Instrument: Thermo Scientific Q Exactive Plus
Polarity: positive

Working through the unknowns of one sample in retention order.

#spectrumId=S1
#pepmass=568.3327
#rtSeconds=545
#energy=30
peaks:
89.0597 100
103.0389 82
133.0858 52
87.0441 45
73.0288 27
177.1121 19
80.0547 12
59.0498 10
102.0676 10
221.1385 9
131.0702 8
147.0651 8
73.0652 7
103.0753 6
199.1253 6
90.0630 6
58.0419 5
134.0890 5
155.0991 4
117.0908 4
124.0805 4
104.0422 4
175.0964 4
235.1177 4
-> Fragments with one fitting formula: 147.0651 C6H11O4+, 131.0702 C6H11O3+, 103.0753 C5H11O2+, 103.0389 C4H7O3+, 89.0597 C4H9O2+, 87.0441 C4H7O2+, 73.0652 C4H9O+, 73.0288 C3H5O2+, 59.0498 C3H7O+. No confident formula. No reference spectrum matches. The spectrum may be mixed.

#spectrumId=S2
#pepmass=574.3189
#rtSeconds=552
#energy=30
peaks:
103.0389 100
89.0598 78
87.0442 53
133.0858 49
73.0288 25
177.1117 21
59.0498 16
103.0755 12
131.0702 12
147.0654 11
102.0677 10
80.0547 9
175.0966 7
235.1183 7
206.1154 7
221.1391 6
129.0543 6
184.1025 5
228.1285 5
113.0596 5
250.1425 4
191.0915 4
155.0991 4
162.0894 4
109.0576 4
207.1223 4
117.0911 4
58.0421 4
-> Fragments with one fitting formula: 147.0654 C6H11O4+, 131.0702 C6H11O3+, 129.0543 C6H9O3+, 103.0755 C5H11O2+, 103.0389 C4H7O3+, 89.0598 C4H9O2+, 87.0442 C4H7O2+, 73.0288 C3H5O2+, 59.0498 C3H7O+. No confident formula. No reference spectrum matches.

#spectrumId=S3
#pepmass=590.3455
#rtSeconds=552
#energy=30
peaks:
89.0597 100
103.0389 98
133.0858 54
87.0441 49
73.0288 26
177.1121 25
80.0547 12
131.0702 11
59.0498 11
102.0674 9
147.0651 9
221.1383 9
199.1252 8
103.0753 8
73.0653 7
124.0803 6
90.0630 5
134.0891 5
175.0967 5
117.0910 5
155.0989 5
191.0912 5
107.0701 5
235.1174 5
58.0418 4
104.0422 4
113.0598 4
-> Ion C26H53O14+, likely [M+H]+ of C26H52O14; structure open. The selected precursor is its M+1 isotope peak. (p = 0.79) The spectrum may be mixed.

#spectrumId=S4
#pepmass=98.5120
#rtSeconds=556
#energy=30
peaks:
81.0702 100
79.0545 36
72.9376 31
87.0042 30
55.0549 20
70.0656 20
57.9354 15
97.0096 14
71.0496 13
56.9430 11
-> No confident formula. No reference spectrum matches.

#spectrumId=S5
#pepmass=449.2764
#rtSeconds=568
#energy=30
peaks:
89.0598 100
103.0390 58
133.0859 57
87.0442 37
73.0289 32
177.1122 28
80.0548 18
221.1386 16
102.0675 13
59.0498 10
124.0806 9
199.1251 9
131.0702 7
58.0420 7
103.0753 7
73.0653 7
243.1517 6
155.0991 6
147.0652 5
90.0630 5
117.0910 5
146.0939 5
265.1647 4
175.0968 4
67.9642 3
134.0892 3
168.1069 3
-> Fragments with one fitting formula: 131.0702 C6H11O3+, 103.0753 C5H11O2+, 103.0390 C4H7O3+, 89.0598 C4H9O2+, 87.0442 C4H7O2+, 73.0653 C4H9O+, 73.0289 C3H5O2+, 59.0498 C3H7O+. No confident formula. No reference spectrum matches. The spectrum may be mixed.

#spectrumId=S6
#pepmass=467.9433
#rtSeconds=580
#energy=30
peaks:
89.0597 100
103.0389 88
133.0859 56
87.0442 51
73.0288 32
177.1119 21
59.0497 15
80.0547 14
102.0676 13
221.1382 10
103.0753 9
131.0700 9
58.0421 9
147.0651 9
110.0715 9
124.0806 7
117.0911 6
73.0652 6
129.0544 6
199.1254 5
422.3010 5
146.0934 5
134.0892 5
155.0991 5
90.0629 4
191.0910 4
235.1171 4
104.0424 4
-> Fragments with one fitting formula: 147.0651 C6H11O4+, 131.0700 C6H11O3+, 129.0544 C6H9O3+, 117.0911 C6H13O2+, 110.0715 C5H8N3+, 103.0753 C5H11O2+, 103.0389 C4H7O3+, 89.0597 C4H9O2+, 87.0442 C4H7O2+, 73.0652 C4H9O+, 73.0288 C3H5O2+, 59.0497 C3H7O+. No confident formula. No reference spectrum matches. The spectrum may be mixed.

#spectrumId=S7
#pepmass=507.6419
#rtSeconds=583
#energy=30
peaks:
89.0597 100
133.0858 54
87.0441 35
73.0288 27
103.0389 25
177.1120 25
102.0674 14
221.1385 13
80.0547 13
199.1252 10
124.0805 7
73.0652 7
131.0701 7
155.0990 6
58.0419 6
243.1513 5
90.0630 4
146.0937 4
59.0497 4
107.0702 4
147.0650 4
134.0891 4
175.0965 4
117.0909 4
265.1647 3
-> Fragments with one fitting formula: 131.0701 C6H11O3+, 103.0389 C4H7O3+, 89.0597 C4H9O2+, 87.0441 C4H7O2+, 73.0652 C4H9O+, 73.0288 C3H5O2+. No confident formula. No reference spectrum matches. The spectrum may be mixed.

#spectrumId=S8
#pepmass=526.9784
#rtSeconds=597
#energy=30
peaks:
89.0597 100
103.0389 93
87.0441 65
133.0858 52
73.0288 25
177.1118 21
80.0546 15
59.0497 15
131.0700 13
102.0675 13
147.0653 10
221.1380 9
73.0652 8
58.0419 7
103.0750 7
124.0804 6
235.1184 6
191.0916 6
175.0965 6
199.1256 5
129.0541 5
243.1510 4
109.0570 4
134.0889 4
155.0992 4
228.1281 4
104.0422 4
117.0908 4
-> Fragments with one fitting formula: 147.0653 C6H11O4+, 131.0700 C6H11O3+, 103.0750 C5H11O2+, 103.0389 C4H7O3+, 89.0597 C4H9O2+, 87.0441 C4H7O2+, 73.0652 C4H9O+, 73.0288 C3H5O2+, 59.0497 C3H7O+. No confident formula. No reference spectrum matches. The spectrum may be mixed.

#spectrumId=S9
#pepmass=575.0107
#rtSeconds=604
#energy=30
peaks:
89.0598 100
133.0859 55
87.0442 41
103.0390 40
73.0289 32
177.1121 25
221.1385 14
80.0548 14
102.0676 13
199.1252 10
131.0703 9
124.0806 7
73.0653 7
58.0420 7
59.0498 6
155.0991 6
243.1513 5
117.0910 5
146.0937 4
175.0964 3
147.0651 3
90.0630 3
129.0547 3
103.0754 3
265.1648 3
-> Fragments with one fitting formula: 131.0703 C6H11O3+, 103.0390 C4H7O3+, 89.0598 C4H9O2+, 87.0442 C4H7O2+, 73.0653 C4H9O+, 73.0289 C3H5O2+, 59.0498 C3H7O+. No confident formula. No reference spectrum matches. The spectrum may be mixed.

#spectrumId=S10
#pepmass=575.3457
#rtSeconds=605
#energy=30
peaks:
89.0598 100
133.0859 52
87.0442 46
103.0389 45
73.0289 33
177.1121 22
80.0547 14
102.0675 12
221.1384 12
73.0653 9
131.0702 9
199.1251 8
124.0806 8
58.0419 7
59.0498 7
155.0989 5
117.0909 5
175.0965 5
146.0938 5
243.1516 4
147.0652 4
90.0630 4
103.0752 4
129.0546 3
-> Fragments with one fitting formula: 131.0702 C6H11O3+, 117.0909 C6H13O2+, 103.0389 C4H7O3+, 89.0598 C4H9O2+, 87.0442 C4H7O2+, 73.0653 C4H9O+, 73.0289 C3H5O2+, 59.0498 C3H7O+. No confident formula. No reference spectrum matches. The spectrum may be mixed.

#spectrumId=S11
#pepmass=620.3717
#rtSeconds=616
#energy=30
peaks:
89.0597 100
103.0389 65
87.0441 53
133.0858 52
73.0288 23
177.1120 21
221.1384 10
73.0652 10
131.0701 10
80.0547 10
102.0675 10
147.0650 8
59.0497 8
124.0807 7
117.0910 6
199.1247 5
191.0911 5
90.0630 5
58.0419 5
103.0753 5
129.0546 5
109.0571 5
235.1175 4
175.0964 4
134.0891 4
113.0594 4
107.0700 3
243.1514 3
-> Candidate ion formulas, none certain: C34H55NO7P+ (90% of fragment height). Assuming C34H55NO7P+: fragment formulas: 175.0964 C8H15O4+, 147.0650 C6H11O4+, 131.0701 C6H11O3+, 129.0546 C6H9O3+, 117.0910 C6H13O2+, 103.0753 C5H11O2+, 103.0389 C4H7O3+, 87.0441 C4H7O2+, 73.0652 C4H9O+, 73.0288 C3H5O2+, 59.0497 C3H7O+. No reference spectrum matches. The spectrum may be mixed.

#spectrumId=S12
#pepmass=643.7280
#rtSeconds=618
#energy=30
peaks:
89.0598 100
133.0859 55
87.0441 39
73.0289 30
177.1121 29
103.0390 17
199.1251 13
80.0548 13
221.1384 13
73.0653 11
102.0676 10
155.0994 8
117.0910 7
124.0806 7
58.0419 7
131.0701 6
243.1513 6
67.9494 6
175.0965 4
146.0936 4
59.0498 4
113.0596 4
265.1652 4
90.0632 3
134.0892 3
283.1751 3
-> Fragments with one fitting formula: 131.0701 C6H11O3+, 117.0910 C6H13O2+, 103.0390 C4H7O3+, 89.0598 C4H9O2+, 87.0441 C4H7O2+, 73.0653 C4H9O+, 73.0289 C3H5O2+. No confident formula. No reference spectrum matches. The spectrum may be mixed.

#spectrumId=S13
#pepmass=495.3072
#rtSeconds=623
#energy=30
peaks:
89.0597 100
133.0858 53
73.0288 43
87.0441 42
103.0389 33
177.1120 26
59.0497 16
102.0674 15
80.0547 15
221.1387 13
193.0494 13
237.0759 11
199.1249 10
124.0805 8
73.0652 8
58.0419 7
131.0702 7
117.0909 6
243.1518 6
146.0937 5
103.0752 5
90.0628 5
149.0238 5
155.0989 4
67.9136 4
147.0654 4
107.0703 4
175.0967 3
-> Fragments with one fitting formula: 131.0702 C6H11O3+, 117.0909 C6H13O2+, 103.0389 C4H7O3+, 89.0597 C4H9O2+, 87.0441 C4H7O2+, 73.0652 C4H9O+, 73.0288 C3H5O2+, 59.0497 C3H7O+. Candidate ion formulas, none certain: C24H48O8P+ (89% of fragment height); C26H43N2O7+ (86% of fragment height). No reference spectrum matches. The spectrum may be mixed.

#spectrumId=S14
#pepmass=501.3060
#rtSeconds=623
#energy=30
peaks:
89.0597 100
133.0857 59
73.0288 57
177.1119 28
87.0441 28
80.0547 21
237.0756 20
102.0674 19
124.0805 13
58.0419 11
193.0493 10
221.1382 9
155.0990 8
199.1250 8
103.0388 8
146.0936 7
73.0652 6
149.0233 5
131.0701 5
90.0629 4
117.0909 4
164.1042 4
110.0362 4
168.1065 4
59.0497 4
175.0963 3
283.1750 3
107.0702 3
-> Candidate ion formulas, none certain: C26H45O9+ (81% of fragment height). Assuming C26H45O9+: peaks explained: 237.0756 C12H13O5+, 221.1382 C10H21O5+, 193.0493 C10H9O4+, 177.1119 C8H17O4+, 149.0233 C8H5O3+, 131.0701 C6H11O3+, 103.0388 C4H7O3+, 89.0597 C4H9O2+, 87.0441 C4H7O2+, 73.0652 C4H9O+, 73.0288 C3H5O2+. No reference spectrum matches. The spectrum may be mixed.

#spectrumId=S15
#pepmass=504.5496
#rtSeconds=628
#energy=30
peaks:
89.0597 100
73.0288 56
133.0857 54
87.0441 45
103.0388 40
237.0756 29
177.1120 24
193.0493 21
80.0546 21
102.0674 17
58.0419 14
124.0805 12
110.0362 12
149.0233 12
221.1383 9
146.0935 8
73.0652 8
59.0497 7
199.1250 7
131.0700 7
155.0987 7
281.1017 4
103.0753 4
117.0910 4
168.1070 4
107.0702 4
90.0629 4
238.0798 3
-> Fragments with one fitting formula: 131.0700 C6H11O3+, 103.0388 C4H7O3+, 89.0597 C4H9O2+, 87.0441 C4H7O2+, 73.0652 C4H9O+, 73.0288 C3H5O2+, 59.0497 C3H7O+. No confident formula. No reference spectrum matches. The spectrum may be mixed.

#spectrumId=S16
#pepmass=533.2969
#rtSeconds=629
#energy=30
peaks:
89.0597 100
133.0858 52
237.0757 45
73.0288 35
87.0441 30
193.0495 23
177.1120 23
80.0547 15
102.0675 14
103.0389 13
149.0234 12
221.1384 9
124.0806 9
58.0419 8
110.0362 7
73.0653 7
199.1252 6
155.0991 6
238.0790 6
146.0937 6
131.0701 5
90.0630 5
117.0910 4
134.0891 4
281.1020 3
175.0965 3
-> Fragments with one fitting formula: 131.0701 C6H11O3+, 103.0389 C4H7O3+, 89.0597 C4H9O2+, 87.0441 C4H7O2+, 73.0653 C4H9O+, 73.0288 C3H5O2+. Candidate ion formulas, none certain: C27H41N4O7+ (86% of fragment height). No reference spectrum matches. The spectrum may be mixed.

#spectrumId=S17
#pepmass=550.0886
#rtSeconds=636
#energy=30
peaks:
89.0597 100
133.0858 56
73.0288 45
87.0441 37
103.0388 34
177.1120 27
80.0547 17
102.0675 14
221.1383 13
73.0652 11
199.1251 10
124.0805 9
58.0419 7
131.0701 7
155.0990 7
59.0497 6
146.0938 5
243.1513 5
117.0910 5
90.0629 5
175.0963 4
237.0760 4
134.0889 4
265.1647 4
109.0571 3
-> Fragments with one fitting formula: 131.0701 C6H11O3+, 117.0910 C6H13O2+, 103.0388 C4H7O3+, 89.0597 C4H9O2+, 87.0441 C4H7O2+, 73.0652 C4H9O+, 73.0288 C3H5O2+, 59.0497 C3H7O+. No confident formula. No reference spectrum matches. The spectrum may be mixed.

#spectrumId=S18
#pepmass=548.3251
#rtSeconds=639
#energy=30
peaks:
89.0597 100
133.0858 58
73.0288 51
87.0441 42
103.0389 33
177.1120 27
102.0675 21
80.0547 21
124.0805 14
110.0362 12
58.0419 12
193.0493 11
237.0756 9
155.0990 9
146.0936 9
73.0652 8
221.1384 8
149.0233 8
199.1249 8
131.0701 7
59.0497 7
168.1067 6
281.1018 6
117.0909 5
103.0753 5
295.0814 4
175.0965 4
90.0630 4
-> Ion C23H50NO13+, likely [M+NH4]+ of C23H46O13; structure open. (p = 0.79) The spectrum may be mixed.
Fragment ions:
  59.0497 C3H7O+
  73.0288 C3H5O2+
  73.0652 C4H9O+
  87.0441 C4H7O2+
  89.0597 C4H9O2+
  103.0389 C4H7O3+
  103.0753 C5H11O2+
  110.0362 C6H6O2+•
  117.0909 C6H13O2+
  131.0701 C6H11O3+
  149.0233 C8H5O3+
  175.0965 C8H15O4+
  177.1120 C8H17O4+
  193.0493 C10H9O4+
  221.1384 C10H21O5+
  237.0756 C12H13O5+
  281.1018 C14H17O6+
  295.0814 C14H15O7+
Structure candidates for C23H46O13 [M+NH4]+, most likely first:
  O=C(O)CCOCCOCCOCCOCCOCCOCCOCCOCCOCCOCCO (24%)
  COC(=O)COCCOCCOCCOCCOCCOCCOCCOCCOCCOCCO (19%)
  something else (57%)

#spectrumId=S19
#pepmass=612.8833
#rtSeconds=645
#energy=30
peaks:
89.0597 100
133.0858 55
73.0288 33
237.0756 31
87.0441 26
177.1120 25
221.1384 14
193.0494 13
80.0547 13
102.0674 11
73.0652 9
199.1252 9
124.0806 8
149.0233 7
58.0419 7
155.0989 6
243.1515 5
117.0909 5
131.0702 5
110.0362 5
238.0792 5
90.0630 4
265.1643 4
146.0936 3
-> Fragments with one fitting formula: 131.0702 C6H11O3+, 117.0909 C6H13O2+, 89.0597 C4H9O2+, 87.0441 C4H7O2+, 73.0652 C4H9O+, 73.0288 C3H5O2+. No confident formula. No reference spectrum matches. The spectrum may be mixed.
